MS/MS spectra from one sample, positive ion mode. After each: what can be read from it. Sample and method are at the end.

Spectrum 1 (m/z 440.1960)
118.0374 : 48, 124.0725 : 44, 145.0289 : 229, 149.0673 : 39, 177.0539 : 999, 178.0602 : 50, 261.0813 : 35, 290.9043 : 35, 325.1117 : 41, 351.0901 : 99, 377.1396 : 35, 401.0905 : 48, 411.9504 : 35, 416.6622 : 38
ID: Tentative formulas, best first: C22H31KN3O4+ (score 0.68, explains 71%). The first would be C22H31N3O4 as [M+K]+. Under C22H31KN3O4+: peaks explained: 325.1117 C20H18KN2+, 177.0539 C10H9O3+, 145.0289 C9H5O2+. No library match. RT = 247 s

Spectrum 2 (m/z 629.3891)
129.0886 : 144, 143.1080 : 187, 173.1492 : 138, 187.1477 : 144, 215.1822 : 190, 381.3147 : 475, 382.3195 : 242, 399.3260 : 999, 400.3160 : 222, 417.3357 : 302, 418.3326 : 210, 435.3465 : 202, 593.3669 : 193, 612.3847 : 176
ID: Best ion formula, uncertain: C33H57O11+. Class: Steroids and steroid derivatives. Estimated probability 0.80. RT = 250 s.
Assigned peaks: 143.1080 C8H15O2+ | 187.1477 C14H19+ | 399.3260 C27H43O2+ | 417.3357 C27H45O3+ | 435.3465 C27H47O4+ | 593.3669 C33H53O9+
Candidates for C33H56O11 [M+H]+, with the chance of each: CC(CC(CC(C)(C)O)OC1OC(C(=O)O)C(O)C(O)C1O)C1CCC2C3C(O)CC4CC(O)CCC4(C)C3CC(O)C12C (20%) | not listed (80%)

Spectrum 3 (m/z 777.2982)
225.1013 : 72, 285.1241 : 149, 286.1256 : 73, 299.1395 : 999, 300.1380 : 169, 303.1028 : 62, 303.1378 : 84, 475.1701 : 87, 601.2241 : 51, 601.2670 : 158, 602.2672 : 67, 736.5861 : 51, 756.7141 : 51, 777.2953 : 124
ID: Best ion formula, uncertain: C39H45N4O13+. Class: Tetrapyrroles and derivatives. Estimated probability 0.55. RT = 250 s.
Assigned peaks: 225.1013 C14H13N2O+ | 285.1241 C16H17N2O3+ | 299.1395 C17H19N2O3+ | 300.1380 C21H18NO+ | 303.1378 C21H19O2+ | 601.2670 C33H37N4O7+ | 777.2953 precursor

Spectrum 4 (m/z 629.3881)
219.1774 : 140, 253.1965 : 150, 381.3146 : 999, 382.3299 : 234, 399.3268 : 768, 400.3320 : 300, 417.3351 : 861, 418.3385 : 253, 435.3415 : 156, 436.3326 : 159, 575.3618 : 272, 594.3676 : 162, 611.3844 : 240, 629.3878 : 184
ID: Best ion formula, uncertain: C33H57O11+. Class: Steroids and steroid derivatives. Estimated probability 0.78. RT = 251 s.
Assigned peaks: 253.1965 C19H25+ | 399.3268 C27H43O2+ | 417.3351 C27H45O3+ | 575.3618 C33H51O8+ | 611.3844 C33H55O10+ | 629.3878 precursor

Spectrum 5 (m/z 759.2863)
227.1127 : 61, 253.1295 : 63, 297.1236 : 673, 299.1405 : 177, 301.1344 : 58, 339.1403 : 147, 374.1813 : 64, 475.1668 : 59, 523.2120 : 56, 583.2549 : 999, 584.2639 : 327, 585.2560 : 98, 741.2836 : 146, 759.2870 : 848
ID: Likely formula C39H42N4O12 ([M+H]+, ion C39H43N4O12+). Class: Tetrapyrroles and derivatives. Estimated probability 0.88. RT = 252 s.
Assigned peaks: 297.1236 C17H17N2O3+ | 299.1405 C17H19N2O3+ | 374.1813 C17H28NO8+ | 741.2836 C39H41N4O11+ | 759.2870 precursor

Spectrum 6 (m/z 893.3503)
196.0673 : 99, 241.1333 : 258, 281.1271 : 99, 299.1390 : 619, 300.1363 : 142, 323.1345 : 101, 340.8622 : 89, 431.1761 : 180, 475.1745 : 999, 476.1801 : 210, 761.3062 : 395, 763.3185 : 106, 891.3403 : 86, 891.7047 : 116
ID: Likely formula C44H52N4O16 ([M+H]+, ion C44H53N4O16+). A better scan would help confirm this. Estimated probability 0.74. RT = 252 s.
Assigned peaks: 241.1333 C15H17N2O+ | 299.1390 C17H19N2O3+ | 761.3062 C39H45N4O12+

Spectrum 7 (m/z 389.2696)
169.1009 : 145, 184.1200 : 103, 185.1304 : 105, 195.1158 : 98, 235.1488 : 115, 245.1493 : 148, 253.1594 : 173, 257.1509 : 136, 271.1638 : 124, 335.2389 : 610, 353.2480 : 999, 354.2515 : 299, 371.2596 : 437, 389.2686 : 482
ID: The ion is C24H37O4+. A better scan would help confirm this. Estimated probability 0.96. RT = 252 s.
Assigned peaks: 169.1009 C13H13+ | 195.1158 C15H15+ | 335.2389 C24H31O+ | 353.2480 C24H33O2+ | 371.2596 C24H35O3+ | 389.2686 precursor
Candidates, with the chance of each: 3,12-Diketocholanic acid, CC(CCC(=O)O)C1CCC2C3CCC4CC(=O)CCC4(C)C3CC(=O)C12C as [M+H]+ (10%) | 7-Ketodeoxycholic acid, CC(CCC(=O)O)C1CCC2C3C(=O)CC4CC(O)CCC4(C)C3CC(O)C12C as [M+H-H2O]+ (7%) | 7alpha-hydroxy-3-oxochol-4-en-24-oate, CC(CCC(=O)O)C1CCC2C3C(O)CC4=CC(=O)CCC4(C)C3CCC12C as [M+H]+ (3%) | not listed (80%)

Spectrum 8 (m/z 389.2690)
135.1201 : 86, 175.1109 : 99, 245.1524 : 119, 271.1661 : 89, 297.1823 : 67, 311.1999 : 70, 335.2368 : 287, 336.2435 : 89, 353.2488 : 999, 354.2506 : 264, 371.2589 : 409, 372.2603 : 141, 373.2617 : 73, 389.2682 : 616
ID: [M+H-H2O]+ of C24H38O5; best candidate, uncertain: 7-Ketodeoxycholic acid, CC(CCC(=O)O)C1CCC2C3C(=O)CC4CC(O)CCC4(C)C3CC(O)C12C. Class: Steroids and steroid derivatives. Estimated probability 0.68. RT = 252 s.
Assigned peaks: 175.1109 C12H15O+ | 245.1524 C16H21O2+ | 311.1999 C21H27O2+ | 335.2368 C24H31O+ | 353.2488 C24H33O2+ | 371.2589 C24H35O3+ | 389.2682 precursor
Candidates, with the chance of each: 7-Ketodeoxycholic acid, CC(CCC(=O)O)C1CCC2C3C(=O)CC4CC(O)CCC4(C)C3CC(O)C12C as [M+H-H2O]+ (68%) | CC(CCC(=O)O)C1CCC2C3=CCC4CC(O)CCC4(C)C3=CC(O)C21C as [M+H]+ (4%) | not listed (28%)

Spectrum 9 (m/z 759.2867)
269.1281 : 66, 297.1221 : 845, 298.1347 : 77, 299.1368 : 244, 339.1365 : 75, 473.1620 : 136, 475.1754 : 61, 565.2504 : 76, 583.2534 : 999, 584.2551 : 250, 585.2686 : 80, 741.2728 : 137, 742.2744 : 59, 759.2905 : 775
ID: Likely formula C39H42N4O12 ([M+H]+, ion C39H43N4O12+). Class: Tetrapyrroles and derivatives. Estimated probability 0.88. RT = 253 s.
Assigned peaks: 269.1281 C16H17N2O2+ | 298.1347 C20H16N3+ | 741.2728 C39H41N4O11+ | 759.2905 precursor

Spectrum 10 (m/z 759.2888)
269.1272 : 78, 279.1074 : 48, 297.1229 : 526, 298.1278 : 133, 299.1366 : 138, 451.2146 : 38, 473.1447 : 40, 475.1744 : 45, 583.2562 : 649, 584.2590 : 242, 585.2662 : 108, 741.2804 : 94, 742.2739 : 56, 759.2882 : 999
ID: Likely formula C39H42N4O12 ([M+H]+, ion C39H43N4O12+). Class: Tetrapyrroles and derivatives. Estimated probability 0.75. RT = 253 s.
Assigned peaks: 269.1272 C16H17N2O2+ | 297.1229 C17H17N2O3+ | 583.2562 C33H35N4O6+ | 741.2804 C39H41N4O11+ | 759.2882 precursor

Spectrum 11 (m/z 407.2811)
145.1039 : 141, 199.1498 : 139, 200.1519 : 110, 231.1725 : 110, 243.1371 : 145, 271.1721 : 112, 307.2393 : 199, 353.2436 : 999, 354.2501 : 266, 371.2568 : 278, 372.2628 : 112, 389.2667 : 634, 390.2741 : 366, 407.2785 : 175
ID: The ion is C24H39O5+. A better scan would help confirm this. RT = 254 s

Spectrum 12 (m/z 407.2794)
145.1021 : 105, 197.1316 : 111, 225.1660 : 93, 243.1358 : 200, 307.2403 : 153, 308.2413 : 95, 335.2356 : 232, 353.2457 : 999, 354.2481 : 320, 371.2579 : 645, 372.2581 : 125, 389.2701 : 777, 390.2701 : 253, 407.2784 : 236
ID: [M+H]+ of C24H38O5; best candidate, uncertain: 3-alpha-7-beta-12-keto, CC(CCC(=O)O)C1CCC2C3C(O)CC4CC(O)CCC4(C)C3CC(=O)C12C. Class: Steroids and steroid derivatives. Estimated probability 0.55. RT = 254 s.
Assigned peaks: 145.1021 C11H13+ | 197.1316 C15H17+ | 307.2403 C23H31+ | 335.2356 C24H31O+ | 353.2457 C24H33O2+ | 371.2579 C24H35O3+ | 389.2701 C24H37O4+ | 407.2784 precursor
Candidates for C24H38O5 [M+H]+, with the chance of each: 3-alpha-7-beta-12-keto, CC(CCC(=O)O)C1CCC2C3C(O)CC4CC(O)CCC4(C)C3CC(=O)C12C (55%) | 3alpha,12beta-Dihydroxy-11-oxo-5beta-cholan-24-oic Acid, CC(CCC(=O)O)C1CCC2C3CCC4CC(O)CCC4(C)C3C(=O)C(O)C12C (5%) | CC(CCC(=O)O)C1CC(=O)C2C3CCC4CC(O)CCC4(C)C3CC(O)C12C (4%) | not listed (36%)

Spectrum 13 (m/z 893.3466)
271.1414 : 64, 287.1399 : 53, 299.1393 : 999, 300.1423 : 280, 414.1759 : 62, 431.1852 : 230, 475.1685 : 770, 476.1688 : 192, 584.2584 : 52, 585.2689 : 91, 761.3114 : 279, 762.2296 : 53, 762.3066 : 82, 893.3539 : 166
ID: Likely formula C44H52N4O16 ([M+H]+, ion C44H53N4O16+). Estimated probability 0.77. RT = 254 s.
Assigned peaks: 287.1399 C16H19N2O3+ | 299.1393 C17H19N2O3+ | 761.3114 C37H49N2O15+ | 762.2296 C41H36N3O12+ | 893.3539 precursor
Candidates for C44H52N4O16 [M+H]+, with the chance of each: C=CC1=C(C)C(=Cc2c(C)c(CCC(=O)O)c(Cc3[nH]c(C=C4NC(=O)C(C)=C4C=C)c(C)c3CCC(=O)OC3OCC(O)C(O)C3O)n2C2OC(C(=O)O)C(O)C(O)C2O)NC1=O (in silico) (4%) | C=CC1=C(C)C(=Cc2[nH]c(Cc3[nH]c(C=C4NC(=O)C(C)=C4C=C)c(C)c3CCC(=O)OC3OCC(O)C(O)C3O)c(CCC(=O)OC3OC(C(=O)O)C(O)C(O)C3O)c2C)NC1=O (in silico) (3%) | C=CC1=C(C)C(=Cc2c(C)c(CCC(=O)O)c(Cc3[nH]c(C=C4NC(=O)C(C)=C4C=C)c(C)c3CCC(=O)OC3OC(C(=O)O)C(O)C(O)C3O)n2C2OC(CO)C(O)C2O)NC1=O (in silico) (3%) | not listed (90%)

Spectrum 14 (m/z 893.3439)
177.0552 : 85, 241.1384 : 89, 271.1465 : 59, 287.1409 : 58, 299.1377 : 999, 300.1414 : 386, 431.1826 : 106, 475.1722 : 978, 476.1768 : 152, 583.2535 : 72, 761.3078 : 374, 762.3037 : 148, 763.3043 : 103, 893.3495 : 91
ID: Likely formula C44H52N4O16 ([M+H]+, ion C44H53N4O16+). Estimated probability 0.77. RT = 255 s.
Assigned peaks: 177.0552 C10H9O3+ | 241.1384 C8H21N2O6+ | 287.1409 C16H19N2O3+ | 761.3078 C39H45N4O12+ | 893.3495 precursor
Candidates for C44H52N4O16 [M+H]+, with the chance of each: C=CC1=C(C)C(=Cc2c(C)c(CCC(=O)O)c(Cc3[nH]c(C=C4NC(=O)C(C)=C4C=C)c(C)c3CCC(=O)OC3OCC(O)C(O)C3O)n2C2OC(C(=O)O)C(O)C(O)C2O)NC1=O (in silico) (4%) | C=CC1=C(C)C(=Cc2[nH]c(Cc3[nH]c(C=C4NC(=O)C(C)=C4C=C)c(C)c3CCC(=O)OC3OCC(O)C(O)C3O)c(CCC(=O)OC3OC(C(=O)O)C(O)C(O)C3O)c2C)NC1=O (in silico) (3%) | C=CC1=C(C)C(=Cc2c(C)c(CCC(=O)O)c(Cc3[nH]c(C=C4NC(=O)C(C)=C4C=C)c(C)c3CCC(=O)OC3OC(C(=O)O)C(O)C(O)C3O)n2C2OC(CO)C(O)C2O)NC1=O (in silico) (3%) | not listed (90%)

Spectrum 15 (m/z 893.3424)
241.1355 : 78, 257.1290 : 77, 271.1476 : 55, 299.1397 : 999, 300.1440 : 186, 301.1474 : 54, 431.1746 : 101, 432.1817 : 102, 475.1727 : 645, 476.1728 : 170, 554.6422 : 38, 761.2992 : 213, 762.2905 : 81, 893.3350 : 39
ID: Likely formula C44H52N4O16 ([M+H]+, ion C44H53N4O16+). Estimated probability 0.77. RT = 256 s.
Assigned peaks: 241.1355 C15H17N2O+ | 257.1290 C15H17N2O2+ | 271.1476 C21H19+ | 299.1397 C17H19N2O3+ | 762.2905 C39H44N3O13+
Candidates for C44H52N4O16 [M+H]+, with the chance of each: C=CC1=C(C)C(=Cc2c(C)c(CCC(=O)O)c(Cc3[nH]c(C=C4NC(=O)C(C)=C4C=C)c(C)c3CCC(=O)OC3OCC(O)C(O)C3O)n2C2OC(C(=O)O)C(O)C(O)C2O)NC1=O (in silico) (4%) | C=CC1=C(C)C(=Cc2[nH]c(Cc3[nH]c(C=C4NC(=O)C(C)=C4C=C)c(C)c3CCC(=O)OC3OCC(O)C(O)C3O)c(CCC(=O)OC3OC(C(=O)O)C(O)C(O)C3O)c2C)NC1=O (in silico) (3%) | C=CC1=C(C)C(=Cc2c(C)c(CCC(=O)O)c(Cc3[nH]c(C=C4NC(=O)C(C)=C4C=C)c(C)c3CCC(=O)OC3OC(C(=O)O)C(O)C(O)C3O)n2C2OC(CO)C(O)C2O)NC1=O (in silico) (3%) | not listed (90%)

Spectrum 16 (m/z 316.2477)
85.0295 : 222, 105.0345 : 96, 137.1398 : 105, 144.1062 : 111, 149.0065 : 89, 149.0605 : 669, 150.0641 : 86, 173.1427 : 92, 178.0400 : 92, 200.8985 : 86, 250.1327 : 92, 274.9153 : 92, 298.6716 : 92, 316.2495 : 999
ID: Best ion formula, uncertain: C17H34NO4+. RT = 257 s

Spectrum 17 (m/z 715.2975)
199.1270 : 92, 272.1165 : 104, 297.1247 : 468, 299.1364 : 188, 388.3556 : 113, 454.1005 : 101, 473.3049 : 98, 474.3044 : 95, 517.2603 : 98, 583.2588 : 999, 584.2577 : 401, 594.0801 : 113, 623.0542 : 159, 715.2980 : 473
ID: Likely formula C38H42N4O10 ([M+H]+, ion C38H43N4O10+). Class: Tetrapyrroles and derivatives. A better scan would help confirm this. Estimated probability 0.87. RT = 258 s.
Assigned peaks: 297.1247 C17H17N2O3+ | 583.2588 C33H35N4O6+ | 715.2980 precursor

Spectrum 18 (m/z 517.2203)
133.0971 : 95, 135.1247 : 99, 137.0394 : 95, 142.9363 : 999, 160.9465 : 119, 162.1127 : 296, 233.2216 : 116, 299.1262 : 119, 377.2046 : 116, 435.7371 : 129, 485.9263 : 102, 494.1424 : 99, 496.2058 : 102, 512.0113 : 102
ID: No formula scored well. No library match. RT = 260 s

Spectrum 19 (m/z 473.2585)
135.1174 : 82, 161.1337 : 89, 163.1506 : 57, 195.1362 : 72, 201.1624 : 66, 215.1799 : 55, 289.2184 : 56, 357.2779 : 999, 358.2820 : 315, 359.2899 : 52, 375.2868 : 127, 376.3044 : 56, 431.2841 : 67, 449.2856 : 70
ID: The ion is C24H41O7S+. A better scan would help confirm this. Some main peaks are unassigned, so the spectrum may be mixed. RT = 264 s

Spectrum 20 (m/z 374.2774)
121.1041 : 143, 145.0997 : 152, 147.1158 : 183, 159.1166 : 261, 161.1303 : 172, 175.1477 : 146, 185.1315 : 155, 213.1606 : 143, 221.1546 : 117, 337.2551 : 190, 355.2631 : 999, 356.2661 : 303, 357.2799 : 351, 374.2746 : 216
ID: No formula scored well. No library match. RT = 265 s

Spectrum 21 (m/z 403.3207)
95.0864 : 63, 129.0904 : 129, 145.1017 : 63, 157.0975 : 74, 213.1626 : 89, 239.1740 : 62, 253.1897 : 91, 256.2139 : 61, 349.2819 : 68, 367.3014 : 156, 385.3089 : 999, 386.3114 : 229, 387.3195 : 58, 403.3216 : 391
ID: Likely formula C26H42O3 ([M+H]+, ion C26H43O3+). Estimated probability 0.76. RT = 267 s.
Assigned peaks: 95.0864 C7H11+ | 129.0904 C7H13O2+ | 145.1017 C11H13+ | 213.1626 C16H21+ | 367.3014 C26H39O+ | 385.3089 C26H41O2+ | 403.3216 precursor

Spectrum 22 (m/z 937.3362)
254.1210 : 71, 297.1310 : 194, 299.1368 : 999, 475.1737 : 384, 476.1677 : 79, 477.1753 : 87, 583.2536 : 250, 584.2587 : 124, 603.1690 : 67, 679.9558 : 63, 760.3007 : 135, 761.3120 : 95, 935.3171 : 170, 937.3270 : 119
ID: Likely formula C45H52N4O18 ([M+H]+, ion C45H53N4O18+). Class: Tetrapyrroles and derivatives. Estimated probability 0.79. RT = 268 s.
Assigned peaks: 297.1310 C10H21N2O8+ | 299.1368 C12H19N4O5+ | 937.3270 precursor
Candidates for C45H52N4O18 [M+H]+, with the chance of each: Bilirubin diglucuronide, C=CC1=C(C)C(=Cc2[nH]c(Cc3[nH]c(C=C4NC(=O)C(C)=C4C=C)c(C)c3CCC(=O)OC3OC(C(=O)O)C(O)C(O)C3O)c(CCC(=O)OC3OC(C(=O)O)C(O)C(O)C3O)c2C)NC1=O (22%) | not listed (78%)

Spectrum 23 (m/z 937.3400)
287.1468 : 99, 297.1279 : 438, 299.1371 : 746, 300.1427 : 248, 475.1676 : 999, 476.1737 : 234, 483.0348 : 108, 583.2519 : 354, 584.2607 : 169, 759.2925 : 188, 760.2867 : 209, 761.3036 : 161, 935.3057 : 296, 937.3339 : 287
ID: Likely formula C45H52N4O18 ([M+H]+, ion C45H53N4O18+). Class: Tetrapyrroles and derivatives. Estimated probability 0.74. RT = 269 s.
Assigned peaks: 287.1468 C9H23N2O8+ | 761.3036 C39H45N4O12+ | 937.3339 precursor
Candidates for C45H52N4O18 [M+H]+, with the chance of each: Bilirubin diglucuronide, C=CC1=C(C)C(=Cc2[nH]c(Cc3[nH]c(C=C4NC(=O)C(C)=C4C=C)c(C)c3CCC(=O)OC3OC(C(=O)O)C(O)C(O)C3O)c(CCC(=O)OC3OC(C(=O)O)C(O)C(O)C3O)c2C)NC1=O (39%) | not listed (61%)

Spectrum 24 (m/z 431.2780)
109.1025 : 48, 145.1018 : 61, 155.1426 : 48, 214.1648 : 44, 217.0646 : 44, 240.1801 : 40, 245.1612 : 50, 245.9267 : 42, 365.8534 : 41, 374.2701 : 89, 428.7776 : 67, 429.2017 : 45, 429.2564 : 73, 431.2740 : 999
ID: The ion is C24H40NaO5+. A better scan would help confirm this. RT = 269 s

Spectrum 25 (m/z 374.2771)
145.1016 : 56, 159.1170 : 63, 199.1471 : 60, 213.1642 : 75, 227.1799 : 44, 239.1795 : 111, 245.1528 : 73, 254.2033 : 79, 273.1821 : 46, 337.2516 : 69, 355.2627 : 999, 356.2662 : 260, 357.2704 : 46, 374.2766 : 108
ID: Fragments with one fitting formula: 159.1170 C12H15+, 145.1016 C11H13+. Tentative formulas, best first: C20H37N3NaO2+ (score 0.08, explains 88%). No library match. RT = 273 s

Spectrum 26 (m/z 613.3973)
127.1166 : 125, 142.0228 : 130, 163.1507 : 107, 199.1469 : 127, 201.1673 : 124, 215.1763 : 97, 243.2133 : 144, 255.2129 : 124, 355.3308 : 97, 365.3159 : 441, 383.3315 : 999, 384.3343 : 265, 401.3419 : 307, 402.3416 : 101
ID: Best ion formula, uncertain: C33H57O10+. A better scan would help confirm this. Estimated probability 0.85. RT = 275 s.
Assigned peaks: 199.1469 C15H19+ | 255.2129 C19H27+ | 383.3315 C27H43O+ | 401.3419 C27H45O2+

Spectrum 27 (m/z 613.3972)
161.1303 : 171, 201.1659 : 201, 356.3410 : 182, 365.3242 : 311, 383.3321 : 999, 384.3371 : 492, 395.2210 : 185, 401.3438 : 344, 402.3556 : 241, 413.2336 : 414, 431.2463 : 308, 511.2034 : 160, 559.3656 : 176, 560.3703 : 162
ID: The ion is C33H57O10+. RT = 276 s

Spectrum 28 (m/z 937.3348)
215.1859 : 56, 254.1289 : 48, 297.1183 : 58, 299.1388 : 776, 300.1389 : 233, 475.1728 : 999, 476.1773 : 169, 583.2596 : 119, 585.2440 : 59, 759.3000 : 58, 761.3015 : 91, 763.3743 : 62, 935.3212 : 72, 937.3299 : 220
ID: [M+H]+ of C45H52N4O18; a weak lead is Bilirubin diglucuronide, C=CC1=C(C)C(=Cc2[nH]c(Cc3[nH]c(C=C4NC(=O)C(C)=C4C=C)c(C)c3CCC(=O)OC3OC(C(=O)O)C(O)C(O)C3O)c(CCC(=O)OC3OC(C(=O)O)C(O)C(O)C3O)c2C)NC1=O or something close to it. Class: Tetrapyrroles and derivatives. Estimated probability 0.52. RT = 284 s.
Assigned peaks: 215.1859 C10H23N4O+ | 254.1289 C15H16N3O+ | 299.1388 C17H19N2O3+ | 937.3299 precursor
Candidates for C45H52N4O18 [M+H]+, with the chance of each: Bilirubin diglucuronide, C=CC1=C(C)C(=Cc2[nH]c(Cc3[nH]c(C=C4NC(=O)C(C)=C4C=C)c(C)c3CCC(=O)OC3OC(C(=O)O)C(O)C(O)C3O)c(CCC(=O)OC3OC(C(=O)O)C(O)C(O)C3O)c2C)NC1=O (30%) | C=CC1=C(C)C(OC(=O)C2OC(O)C(O)C(O)C2O)=NC1=Cc1[nH]c(Cc2[nH]c(C=C3N=C(OC(=O)C4OC(O)C(O)C(O)C4O)C(C=C)=C3C)c(C)c2CCC(=O)O)c(CCC(=O)O)c1C (4%) | not listed (66%)

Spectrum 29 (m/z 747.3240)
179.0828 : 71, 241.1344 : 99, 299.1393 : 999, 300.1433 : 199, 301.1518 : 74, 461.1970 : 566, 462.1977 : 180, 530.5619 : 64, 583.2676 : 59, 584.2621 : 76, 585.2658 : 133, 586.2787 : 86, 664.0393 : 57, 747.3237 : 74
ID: Best ion formula, uncertain: C39H47N4O11+. Class: Tetrapyrroles and derivatives. Estimated probability 0.64. RT = 286 s.
Assigned peaks: 179.0828 C9H11N2O2+ | 241.1344 C15H17N2O+ | 299.1393 C17H19N2O3+ | 585.2658 C32H41O10+ | 747.3237 precursor
Candidates for C39H46N4O11 [M+H]+, with the chance of each: C=CC1=C(C)C(=Cc2[nH]c(Cc3[nH]c(C=C4NC(=O)C(C)=C4C=C)c(C)c3CCC(=O)OCC3OC(O)C(O)C(O)C3O)c(CCC(=O)O)c2C)NC1=O (39%) | C=CC1=C(C)C(=Cc2[nH]c(Cc3[nH]c(C=C4NC(=O)C(C)=C4C=C)c(C)c3CCC(=O)O)c(CCC(=O)OC3OC(CO)C(O)C(O)C3O)c2C)NC1=O (8%) | not listed (53%)

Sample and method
Sample origin: Homo sapiens
Instrument: impact
Extract: ethanol-water (9:1)
Time: day 0
Clinical group: healthy
Method: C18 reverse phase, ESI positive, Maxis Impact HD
Material: feces
Study: Malawi Legume Study
